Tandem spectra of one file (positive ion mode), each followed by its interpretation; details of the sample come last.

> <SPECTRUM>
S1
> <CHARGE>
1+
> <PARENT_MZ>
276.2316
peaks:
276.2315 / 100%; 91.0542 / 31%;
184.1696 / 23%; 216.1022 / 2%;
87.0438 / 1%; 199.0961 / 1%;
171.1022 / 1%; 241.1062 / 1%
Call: Low-mass fragments fit 91.0542 C7H7+. Possible markers: 91.0542 (benzyl or tropylium). Eluted at 340 s.

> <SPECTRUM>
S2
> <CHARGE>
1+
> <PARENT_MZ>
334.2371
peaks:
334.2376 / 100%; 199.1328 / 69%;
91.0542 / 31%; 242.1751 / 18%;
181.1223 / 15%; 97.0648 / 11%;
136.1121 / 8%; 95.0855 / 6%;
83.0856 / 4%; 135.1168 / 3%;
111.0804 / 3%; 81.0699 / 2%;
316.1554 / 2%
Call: Low-mass fragments fit 136.1121 C9H14N+, 97.0648 C6H9O+, 95.0855 C7H11+, 91.0542 C7H7+, 83.0856 C6H11+. Possible markers: 91.0542 (benzyl or tropylium). Eluted at 325 s.

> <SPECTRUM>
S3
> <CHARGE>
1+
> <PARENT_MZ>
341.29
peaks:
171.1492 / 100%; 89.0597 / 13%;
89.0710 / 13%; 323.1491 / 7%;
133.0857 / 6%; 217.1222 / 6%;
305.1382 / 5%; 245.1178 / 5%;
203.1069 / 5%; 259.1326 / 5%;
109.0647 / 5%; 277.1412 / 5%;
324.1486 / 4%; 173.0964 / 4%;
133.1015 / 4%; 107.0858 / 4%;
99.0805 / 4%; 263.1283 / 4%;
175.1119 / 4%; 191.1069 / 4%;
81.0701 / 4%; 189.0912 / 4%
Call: Possibly a dimer of the ion at 171.1492. Low-mass fragments fit 171.1492 C9H19N2O+, 89.0710 C3H9N2O+, 89.0597 C4H9O2+. Eluted at 339 s.

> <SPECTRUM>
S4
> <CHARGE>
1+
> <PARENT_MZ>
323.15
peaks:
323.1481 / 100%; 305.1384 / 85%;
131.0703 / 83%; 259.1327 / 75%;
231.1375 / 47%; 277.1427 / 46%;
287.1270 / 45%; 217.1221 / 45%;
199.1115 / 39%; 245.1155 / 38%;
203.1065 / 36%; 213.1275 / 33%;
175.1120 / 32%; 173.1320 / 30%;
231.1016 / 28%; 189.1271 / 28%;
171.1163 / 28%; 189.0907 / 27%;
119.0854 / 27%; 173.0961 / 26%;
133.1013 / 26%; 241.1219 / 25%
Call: Low-mass fragments fit 173.1320 C13H17+, 171.1163 C13H15+, 133.1013 C10H13+, 131.0703 C6H11O3+, 119.0854 C9H11+. Eluted at 337 s.

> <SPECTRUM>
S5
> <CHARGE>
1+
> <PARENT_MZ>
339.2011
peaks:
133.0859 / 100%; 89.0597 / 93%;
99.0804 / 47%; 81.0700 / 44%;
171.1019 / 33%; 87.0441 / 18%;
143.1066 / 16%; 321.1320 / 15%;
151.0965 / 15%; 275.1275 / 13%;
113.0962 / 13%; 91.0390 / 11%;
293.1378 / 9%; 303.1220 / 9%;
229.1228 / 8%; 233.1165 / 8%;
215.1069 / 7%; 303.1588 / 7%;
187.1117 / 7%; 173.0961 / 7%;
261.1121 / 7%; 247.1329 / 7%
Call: Low-mass fragments fit 133.0859 C6H13O3+, 113.0962 C7H13O+, 99.0804 C6H11O+, 91.0390 C3H7O3+, 89.0597 C4H9O2+, 87.0441 C4H7O2+, 81.0700 C6H9+. Possible markers: 133.0859 (polyethylene glycol unit), 89.0597 (polyethylene glycol unit). Eluted at 317 s.

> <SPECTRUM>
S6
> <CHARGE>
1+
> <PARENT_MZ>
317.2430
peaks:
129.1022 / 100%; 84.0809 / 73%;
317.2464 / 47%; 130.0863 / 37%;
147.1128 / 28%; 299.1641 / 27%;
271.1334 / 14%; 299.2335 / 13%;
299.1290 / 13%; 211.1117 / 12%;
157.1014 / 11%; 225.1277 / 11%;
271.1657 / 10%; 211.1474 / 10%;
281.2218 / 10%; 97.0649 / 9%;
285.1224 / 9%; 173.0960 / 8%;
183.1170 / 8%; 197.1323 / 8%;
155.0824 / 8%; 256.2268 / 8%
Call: Low-mass fragments fit 147.1128 C6H15N2O2+, 130.0863 C6H12NO2+, 129.1022 C6H13N2O+, 97.0649 C6H9O+, 84.0809 C5H10N+. Possible markers: 84.0809 (lysine or pipecolate immonium). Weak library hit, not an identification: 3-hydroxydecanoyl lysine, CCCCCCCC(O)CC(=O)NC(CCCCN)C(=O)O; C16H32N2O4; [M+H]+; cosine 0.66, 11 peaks. Eluted at 342 s.

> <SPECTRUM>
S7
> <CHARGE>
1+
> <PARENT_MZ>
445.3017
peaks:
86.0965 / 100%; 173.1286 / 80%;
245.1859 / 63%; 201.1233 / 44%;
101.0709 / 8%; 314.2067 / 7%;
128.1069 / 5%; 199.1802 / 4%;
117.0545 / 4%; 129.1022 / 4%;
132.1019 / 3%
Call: Low-mass fragments fit 173.1286 C8H17N2O2+, 128.1069 C7H14NO+, 101.0709 C4H9N2O+, 86.0965 C5H12N+. Possible markers: 86.0965 (leucine or isoleucine immonium). Eluted at 331 s.

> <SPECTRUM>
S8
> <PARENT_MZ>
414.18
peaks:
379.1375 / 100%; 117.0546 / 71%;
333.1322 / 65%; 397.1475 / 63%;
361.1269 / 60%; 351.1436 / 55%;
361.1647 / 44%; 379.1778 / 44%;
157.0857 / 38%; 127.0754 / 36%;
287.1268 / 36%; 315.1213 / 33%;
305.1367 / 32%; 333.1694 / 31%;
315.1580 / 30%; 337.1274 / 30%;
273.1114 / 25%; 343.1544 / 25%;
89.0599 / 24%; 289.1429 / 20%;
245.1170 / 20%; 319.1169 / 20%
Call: Low-mass fragments fit 127.0754 C7H11O2+, 117.0546 C5H9O3+, 89.0599 C4H9O2+. Possible markers: 89.0599 (polyethylene glycol unit). Eluted at 316 s.

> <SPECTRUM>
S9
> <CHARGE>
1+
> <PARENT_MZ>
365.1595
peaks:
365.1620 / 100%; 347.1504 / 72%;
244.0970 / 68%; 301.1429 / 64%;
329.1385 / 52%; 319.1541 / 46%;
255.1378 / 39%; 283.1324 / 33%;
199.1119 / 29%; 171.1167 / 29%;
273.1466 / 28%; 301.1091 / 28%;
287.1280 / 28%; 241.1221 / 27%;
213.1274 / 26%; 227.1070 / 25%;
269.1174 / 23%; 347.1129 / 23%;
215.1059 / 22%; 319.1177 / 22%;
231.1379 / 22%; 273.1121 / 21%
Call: Reads as calcium adduct ion (CaC13H29N2O7+). Eluted at 319 s.

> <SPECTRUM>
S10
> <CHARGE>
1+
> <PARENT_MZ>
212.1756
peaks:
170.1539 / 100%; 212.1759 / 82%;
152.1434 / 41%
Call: Low-mass fragments fit 170.1539 C10H20NO+, 152.1434 C10H18N+. Eluted at 330 s.

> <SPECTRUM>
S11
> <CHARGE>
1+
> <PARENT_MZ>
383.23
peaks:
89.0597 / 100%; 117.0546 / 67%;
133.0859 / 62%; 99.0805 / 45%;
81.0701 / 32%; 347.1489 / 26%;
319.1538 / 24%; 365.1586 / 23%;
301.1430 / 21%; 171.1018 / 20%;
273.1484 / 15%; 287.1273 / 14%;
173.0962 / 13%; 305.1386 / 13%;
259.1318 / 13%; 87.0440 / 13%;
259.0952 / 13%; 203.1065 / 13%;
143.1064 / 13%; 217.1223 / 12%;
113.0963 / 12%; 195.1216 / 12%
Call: Low-mass fragments fit 171.1018 C9H15O3+, 133.0859 C6H13O3+, 117.0546 C5H9O3+, 113.0963 C7H13O+, 99.0805 C6H11O+, 89.0597 C4H9O2+, 87.0440 C4H7O2+, 81.0701 C6H9+. Possible markers: 133.0859 (polyethylene glycol unit), 89.0597 (polyethylene glycol unit). Eluted at 328 s.

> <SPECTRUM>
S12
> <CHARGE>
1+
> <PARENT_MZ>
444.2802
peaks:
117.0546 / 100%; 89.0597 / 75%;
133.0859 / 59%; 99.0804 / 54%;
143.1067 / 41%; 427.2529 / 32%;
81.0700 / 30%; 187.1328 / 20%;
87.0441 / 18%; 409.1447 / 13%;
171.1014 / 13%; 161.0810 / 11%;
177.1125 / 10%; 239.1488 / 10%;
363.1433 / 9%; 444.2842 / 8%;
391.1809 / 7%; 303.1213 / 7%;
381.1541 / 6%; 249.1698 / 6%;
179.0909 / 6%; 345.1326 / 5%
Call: Low-mass fragments fit 143.1067 C8H15O2+, 133.0859 C6H13O3+, 117.0546 C5H9O3+, 99.0804 C6H11O+, 89.0597 C4H9O2+, 87.0441 C4H7O2+, 81.0700 C6H9+. Possible markers: 133.0859 (polyethylene glycol unit), 89.0597 (polyethylene glycol unit). Eluted at 339 s.

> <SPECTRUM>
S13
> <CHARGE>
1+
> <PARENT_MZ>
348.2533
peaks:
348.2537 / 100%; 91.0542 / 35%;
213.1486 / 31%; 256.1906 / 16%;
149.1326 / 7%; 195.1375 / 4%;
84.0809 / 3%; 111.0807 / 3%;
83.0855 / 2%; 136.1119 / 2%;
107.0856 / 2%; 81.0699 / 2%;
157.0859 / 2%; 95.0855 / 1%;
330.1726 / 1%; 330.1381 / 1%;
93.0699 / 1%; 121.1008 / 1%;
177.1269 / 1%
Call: Low-mass fragments fit 149.1326 C11H17+, 136.1119 C9H14N+, 111.0807 C7H11O+, 107.0856 C8H11+, 91.0542 C7H7+, 84.0809 C5H10N+, 83.0855 C6H11+. Possible markers: 91.0542 (benzyl or tropylium). Eluted at 342 s.

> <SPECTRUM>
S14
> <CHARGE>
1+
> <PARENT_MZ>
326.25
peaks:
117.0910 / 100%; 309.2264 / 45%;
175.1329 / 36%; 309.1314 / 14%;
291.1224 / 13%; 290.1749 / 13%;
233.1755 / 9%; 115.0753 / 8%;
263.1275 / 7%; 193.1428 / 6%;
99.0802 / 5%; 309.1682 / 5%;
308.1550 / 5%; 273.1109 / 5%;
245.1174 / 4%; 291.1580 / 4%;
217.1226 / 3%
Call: Low-mass fragments fit 117.0910 C6H13O2+, 115.0753 C6H11O2+. Eluted at 331 s.

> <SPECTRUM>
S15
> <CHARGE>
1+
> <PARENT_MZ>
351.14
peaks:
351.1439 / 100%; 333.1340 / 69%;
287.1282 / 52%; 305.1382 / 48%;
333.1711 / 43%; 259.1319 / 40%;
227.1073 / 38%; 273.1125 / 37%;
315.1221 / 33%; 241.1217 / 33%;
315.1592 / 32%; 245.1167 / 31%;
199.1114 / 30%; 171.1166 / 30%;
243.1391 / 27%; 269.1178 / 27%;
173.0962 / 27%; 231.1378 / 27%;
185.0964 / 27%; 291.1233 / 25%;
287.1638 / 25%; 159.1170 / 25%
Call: Low-mass fragments fit 171.1166 C13H15+, 159.1170 C12H15+. Eluted at 327 s.

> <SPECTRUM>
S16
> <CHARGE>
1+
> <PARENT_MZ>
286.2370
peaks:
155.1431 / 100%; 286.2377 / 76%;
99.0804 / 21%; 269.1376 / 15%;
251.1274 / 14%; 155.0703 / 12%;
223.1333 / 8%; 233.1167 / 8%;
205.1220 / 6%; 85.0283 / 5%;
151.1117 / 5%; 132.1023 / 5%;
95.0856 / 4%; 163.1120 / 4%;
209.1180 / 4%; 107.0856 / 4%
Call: Low-mass fragments fit 155.1431 C10H19O+, 99.0804 C6H11O+, 85.0283 C4H5O2+. Eluted at 326 s.

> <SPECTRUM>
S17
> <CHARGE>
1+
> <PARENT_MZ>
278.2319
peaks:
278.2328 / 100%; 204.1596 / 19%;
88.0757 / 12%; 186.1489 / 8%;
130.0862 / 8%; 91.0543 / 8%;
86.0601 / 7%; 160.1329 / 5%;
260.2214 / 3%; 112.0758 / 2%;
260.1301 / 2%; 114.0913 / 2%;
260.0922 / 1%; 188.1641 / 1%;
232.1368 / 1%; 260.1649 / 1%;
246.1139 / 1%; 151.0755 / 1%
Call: Low-mass fragments fit 88.0757 C4H10NO+. Eluted at 337 s.

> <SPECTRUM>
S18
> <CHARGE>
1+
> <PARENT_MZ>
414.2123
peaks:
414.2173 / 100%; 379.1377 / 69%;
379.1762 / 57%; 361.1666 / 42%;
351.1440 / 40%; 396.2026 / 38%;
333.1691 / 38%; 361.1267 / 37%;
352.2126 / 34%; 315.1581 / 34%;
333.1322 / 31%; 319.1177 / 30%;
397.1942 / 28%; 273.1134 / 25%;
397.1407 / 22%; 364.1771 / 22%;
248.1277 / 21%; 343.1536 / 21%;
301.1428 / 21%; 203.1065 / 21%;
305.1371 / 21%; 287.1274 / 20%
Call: No annotation. Eluted at 343 s.

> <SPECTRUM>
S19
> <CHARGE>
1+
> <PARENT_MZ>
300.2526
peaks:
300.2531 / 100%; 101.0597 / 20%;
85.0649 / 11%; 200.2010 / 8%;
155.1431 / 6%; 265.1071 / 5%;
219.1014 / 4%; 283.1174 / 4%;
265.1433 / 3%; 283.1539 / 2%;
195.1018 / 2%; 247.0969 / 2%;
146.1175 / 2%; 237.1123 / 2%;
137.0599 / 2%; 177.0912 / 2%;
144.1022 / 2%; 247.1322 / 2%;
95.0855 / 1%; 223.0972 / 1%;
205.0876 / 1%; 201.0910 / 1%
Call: Low-mass fragments fit 155.1431 C10H19O+, 144.1022 C7H14NO2+, 101.0597 C5H9O2+, 95.0855 C7H11+, 85.0649 C5H9O+. Eluted at 319 s.

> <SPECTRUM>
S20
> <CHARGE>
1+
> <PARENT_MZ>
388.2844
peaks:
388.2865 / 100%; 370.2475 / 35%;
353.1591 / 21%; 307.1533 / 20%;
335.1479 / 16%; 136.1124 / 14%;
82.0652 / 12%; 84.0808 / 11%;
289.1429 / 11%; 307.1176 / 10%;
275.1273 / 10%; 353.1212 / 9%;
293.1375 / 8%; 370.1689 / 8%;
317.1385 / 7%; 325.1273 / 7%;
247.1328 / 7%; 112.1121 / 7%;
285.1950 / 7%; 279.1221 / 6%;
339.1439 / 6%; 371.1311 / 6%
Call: Low-mass fragments fit 136.1124 C9H14N+, 112.1121 C7H14N+, 84.0808 C5H10N+, 82.0652 C5H8N+. Possible markers: 84.0808 (lysine or pipecolate immonium). Eluted at 330 s.

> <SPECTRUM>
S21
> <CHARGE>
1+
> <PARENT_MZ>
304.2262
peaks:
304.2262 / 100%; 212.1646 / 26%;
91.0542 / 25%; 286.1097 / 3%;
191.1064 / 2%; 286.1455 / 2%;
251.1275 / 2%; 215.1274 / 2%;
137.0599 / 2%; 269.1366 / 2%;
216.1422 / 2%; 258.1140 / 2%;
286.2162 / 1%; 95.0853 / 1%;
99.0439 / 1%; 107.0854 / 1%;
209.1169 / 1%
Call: Low-mass fragments fit 91.0542 C7H7+. Possible markers: 91.0542 (benzyl or tropylium). Eluted at 327 s.

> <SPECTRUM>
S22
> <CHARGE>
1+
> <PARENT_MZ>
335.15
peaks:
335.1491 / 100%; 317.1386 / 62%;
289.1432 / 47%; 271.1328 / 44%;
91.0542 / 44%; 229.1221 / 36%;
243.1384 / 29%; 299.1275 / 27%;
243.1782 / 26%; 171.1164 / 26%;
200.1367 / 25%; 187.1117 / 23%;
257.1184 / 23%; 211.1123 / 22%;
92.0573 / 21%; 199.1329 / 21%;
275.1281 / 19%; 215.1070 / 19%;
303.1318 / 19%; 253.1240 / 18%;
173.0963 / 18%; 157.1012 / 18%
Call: Low-mass fragments fit 171.1164 C13H15+, 157.1012 C12H13+, 91.0542 C7H7+. Possible markers: 91.0542 (benzyl or tropylium). Eluted at 324 s.

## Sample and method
Source given for the study: environmental samples
Acquired on: Q Exactive
Preparation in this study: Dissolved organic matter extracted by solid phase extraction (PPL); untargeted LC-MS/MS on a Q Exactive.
Setting: coral reef incubation experiment
Extract: solid phase extraction PPL
Material: coral reef dissolved organic matter (PPL extract)
Dataset: Coral reef DOM - REACTOME Hawaii 2017
